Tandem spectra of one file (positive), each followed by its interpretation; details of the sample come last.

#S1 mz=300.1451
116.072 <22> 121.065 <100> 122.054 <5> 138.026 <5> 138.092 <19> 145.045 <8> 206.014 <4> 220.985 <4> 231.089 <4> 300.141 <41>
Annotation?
Likely formula C14H21NO6 ([M+H]+, ion C14H22NO6+). This scan alone may not settle the call. Eluted at 20 s.
Chance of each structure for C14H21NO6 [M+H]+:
  NCCc1ccc(OC2OC(CO)C(O)C(O)C2O)cc1 (in silico) 0.13
  not listed 0.87
Peak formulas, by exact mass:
  116.072: C5H10NO2+
  121.065: C8H9O+
  138.092: C8H12NO+
  300.141: precursor

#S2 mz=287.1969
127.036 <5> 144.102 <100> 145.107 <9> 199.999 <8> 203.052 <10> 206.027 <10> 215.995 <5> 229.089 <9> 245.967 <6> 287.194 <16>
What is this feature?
Ion formula probably C14H27N2O4+. This scan alone may not settle the call. Eluted at 21 s.
Peak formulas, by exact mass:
  144.102: C7H14NO2+
  287.194: precursor

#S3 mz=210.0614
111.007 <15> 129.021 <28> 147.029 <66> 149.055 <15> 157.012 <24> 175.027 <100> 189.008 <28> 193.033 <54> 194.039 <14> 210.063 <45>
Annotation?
Ion formula C6H12NO7+; adduct and structure open. Eluted at 21 s.

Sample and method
Species: Citrus sinensis
Acquired on: maXis 4G
Preparation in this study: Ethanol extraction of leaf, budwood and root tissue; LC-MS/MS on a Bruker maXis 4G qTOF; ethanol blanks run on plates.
Genotype: rootstock Swingle
Disease rating: 2.5
Setting: orchard grove
Extract: ethanol
Material: Roots
Strain: Valencia scion
Study: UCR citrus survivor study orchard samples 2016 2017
